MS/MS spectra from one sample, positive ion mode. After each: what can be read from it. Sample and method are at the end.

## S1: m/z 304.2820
mz=304.281 | y=100 | ion=precursor; mz=286.272 | y=1 | ion=C17H36NO2+ (loss of H2O); mz=256.261 | y=11 | ion=C16H34NO+ (loss of CH4O2); mz=212.235 | y=1 | ion=C14H30N+ (loss of C3H8O3); mz=128.952 | y=1;
mz=122.080 | y=11 | ion=C4H12NO3+; mz=118.085 | y=1 | ion=C5H12NO2+
What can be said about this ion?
[M+H]+ of C17H37NO3; a weak lead is N,N-bis(2-hydroxyethyl)tridecan-1-amine oxide, CCCCCCCCCCCCC[N+]([O-])(CCO)CCO or something close to it. (p = 0.52). Retention 217 s.
Possible structures for C17H37NO3 [M+H]+ (probability): N,N-bis(2-hydroxyethyl)tridecan-1-amine oxide, CCCCCCCCCCCCC[N+]([O-])(CCO)CCO, p=0.39 | none of these, p=0.61

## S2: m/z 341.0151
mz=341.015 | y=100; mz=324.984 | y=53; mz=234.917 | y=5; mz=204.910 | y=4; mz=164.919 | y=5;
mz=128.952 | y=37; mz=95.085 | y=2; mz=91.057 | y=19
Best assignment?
Likely inorganic or metal-containing ion. (p = 0.80). Retention 228 s.

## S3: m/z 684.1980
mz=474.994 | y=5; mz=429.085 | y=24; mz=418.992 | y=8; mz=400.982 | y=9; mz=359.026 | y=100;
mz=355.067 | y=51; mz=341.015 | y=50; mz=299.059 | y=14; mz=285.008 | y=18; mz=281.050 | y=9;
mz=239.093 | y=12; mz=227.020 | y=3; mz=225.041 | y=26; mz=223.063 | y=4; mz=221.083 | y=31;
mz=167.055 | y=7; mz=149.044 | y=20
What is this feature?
Likely siloxane background ion. (p = 0.95). Retention 231 s.

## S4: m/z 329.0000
mz=311.238 | y=3; mz=311.040 | y=8; mz=310.038 | y=15; mz=269.976 | y=5; mz=268.976 | y=12;
mz=176.988 | y=9 | ion=C6H6KN2S+; mz=175.077 | y=4; mz=174.991 | y=13; mz=151.072 | y=3; mz=149.061 | y=7 | ion=C6H13O2S+;
mz=98.983 | y=100 | ion=C2H4KO2+; mz=97.100 | y=4; mz=96.995 | y=10 | ion=CH5O3S+
What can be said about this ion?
Ion formula probably C10H14KN2O4S2+. (p = 0.50). Retention 238 s.
Possible structures for C10H14N2O4S2 [M+K]+ (probability): sultiame, NS(=O)(=O)c1ccc(N2CCCCS2(=O)=O)cc1, p=0.43 | none of these, p=0.57

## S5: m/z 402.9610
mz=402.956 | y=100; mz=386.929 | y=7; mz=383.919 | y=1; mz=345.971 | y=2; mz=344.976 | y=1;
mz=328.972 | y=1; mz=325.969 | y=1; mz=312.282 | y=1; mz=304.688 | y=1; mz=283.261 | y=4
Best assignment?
Likely inorganic or metal-containing ion. (p = 0.80). Retention 242 s.

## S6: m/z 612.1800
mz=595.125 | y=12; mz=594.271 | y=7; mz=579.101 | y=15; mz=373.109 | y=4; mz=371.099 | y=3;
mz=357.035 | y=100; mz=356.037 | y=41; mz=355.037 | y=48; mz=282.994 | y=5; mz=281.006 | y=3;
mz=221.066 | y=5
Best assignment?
Likely siloxane background ion. A better scan would help confirm this. (p = 0.92). Retention 245 s.

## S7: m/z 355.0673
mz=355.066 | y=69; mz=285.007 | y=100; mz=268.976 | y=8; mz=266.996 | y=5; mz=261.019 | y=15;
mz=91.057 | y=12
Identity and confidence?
Likely siloxane background ion. (p = 0.95). Retention 255 s.

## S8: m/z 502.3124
mz=485.122 | y=23; mz=457.020 | y=14; mz=410.461 | y=13; mz=409.111 | y=18; mz=361.270 | y=17 | ion=C23H37O3+;
mz=324.192 | y=15 | ion=C21H26NO2+; mz=266.980 | y=13; mz=265.263 | y=13; mz=261.226 | y=14; mz=229.917 | y=16;
mz=177.108 | y=22; mz=133.085 | y=100; mz=121.027 | y=39 | ion=C7H5O2+; mz=102.137 | y=12; mz=91.055 | y=13
What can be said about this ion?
Ion formula probably C29H44NO6+. A better scan would help confirm this. (p = 0.70). Retention 276 s.

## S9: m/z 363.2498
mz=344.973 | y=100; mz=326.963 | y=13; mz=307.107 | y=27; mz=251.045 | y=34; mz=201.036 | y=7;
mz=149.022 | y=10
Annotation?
Ion formula probably C22H35O4+. Some main peaks are unassigned, so the spectrum may be mixed. Retention 279 s.

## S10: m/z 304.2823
mz=304.282 | y=100 | ion=precursor; mz=286.272 | y=1 | ion=C17H36NO2+ (loss of H2O); mz=256.261 | y=10 | ion=C16H34NO+ (loss of CH4O2); mz=164.919 | y=1; mz=163.984 | y=1;
mz=145.973 | y=1; mz=122.080 | y=11 | ion=C4H12NO3+; mz=118.085 | y=1 | ion=C5H12NO2+
Which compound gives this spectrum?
[M+H]+ of C17H37NO3; a weak lead is N,N-bis(2-hydroxyethyl)tridecan-1-amine oxide, CCCCCCCCCCCCC[N+]([O-])(CCO)CCO or something close to it. (p = 0.52). Retention 280 s.
Possible structures for C17H37NO3 [M+H]+ (probability): N,N-bis(2-hydroxyethyl)tridecan-1-amine oxide, CCCCCCCCCCCCC[N+]([O-])(CCO)CCO, p=0.39 | none of these, p=0.61

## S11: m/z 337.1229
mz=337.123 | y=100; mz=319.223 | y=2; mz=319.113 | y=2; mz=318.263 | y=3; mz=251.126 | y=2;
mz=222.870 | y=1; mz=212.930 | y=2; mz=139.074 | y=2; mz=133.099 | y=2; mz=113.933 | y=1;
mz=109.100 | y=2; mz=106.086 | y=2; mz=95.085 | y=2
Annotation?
Ion formula probably C15H22NaO7+. Retention 291 s.

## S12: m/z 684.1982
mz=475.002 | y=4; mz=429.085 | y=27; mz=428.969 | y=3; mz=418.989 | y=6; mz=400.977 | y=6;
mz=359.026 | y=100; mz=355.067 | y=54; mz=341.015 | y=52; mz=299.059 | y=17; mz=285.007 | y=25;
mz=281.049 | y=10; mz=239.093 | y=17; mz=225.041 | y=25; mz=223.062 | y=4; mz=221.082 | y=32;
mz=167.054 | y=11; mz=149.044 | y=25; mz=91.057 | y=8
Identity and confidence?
Likely siloxane background ion. (p = 0.95). Retention 297 s.

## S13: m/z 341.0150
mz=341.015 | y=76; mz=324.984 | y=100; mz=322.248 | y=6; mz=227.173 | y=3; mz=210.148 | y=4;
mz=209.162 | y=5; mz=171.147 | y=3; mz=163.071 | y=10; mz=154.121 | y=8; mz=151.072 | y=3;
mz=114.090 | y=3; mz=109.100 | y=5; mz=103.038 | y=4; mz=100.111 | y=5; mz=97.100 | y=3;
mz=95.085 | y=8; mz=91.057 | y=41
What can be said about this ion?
By mass alone: 95.085 C7H11+. Tentative formulas, best first: C14H14ClN2O2S2+ (51% of fragment height). Retention 298 s.

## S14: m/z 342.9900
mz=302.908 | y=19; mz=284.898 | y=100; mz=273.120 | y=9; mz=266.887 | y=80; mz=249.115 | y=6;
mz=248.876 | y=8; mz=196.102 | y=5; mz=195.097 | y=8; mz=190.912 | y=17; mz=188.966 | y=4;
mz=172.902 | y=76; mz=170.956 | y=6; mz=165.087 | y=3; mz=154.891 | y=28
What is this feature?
Likely inorganic or metal-containing ion. (p = 0.65). Retention 314 s.

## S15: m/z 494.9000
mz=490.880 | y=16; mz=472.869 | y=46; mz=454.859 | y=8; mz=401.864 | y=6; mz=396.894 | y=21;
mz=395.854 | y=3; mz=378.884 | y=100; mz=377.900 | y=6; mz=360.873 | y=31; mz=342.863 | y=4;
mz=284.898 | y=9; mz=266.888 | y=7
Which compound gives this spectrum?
Likely inorganic or metal-containing ion. (p = 0.80). Retention 316 s.

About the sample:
Organism or sample type: Homo sapiens
Instrument: LTQ Orbitrap Velos
Preparation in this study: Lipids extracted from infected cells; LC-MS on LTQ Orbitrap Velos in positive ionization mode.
Dose: MOI 5
Time: 0 h post-infection
Treatment: mock infection
Strain: 2B4
Material: cells
Method: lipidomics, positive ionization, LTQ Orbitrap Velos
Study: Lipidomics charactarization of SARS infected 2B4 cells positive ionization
Tags: proteomics
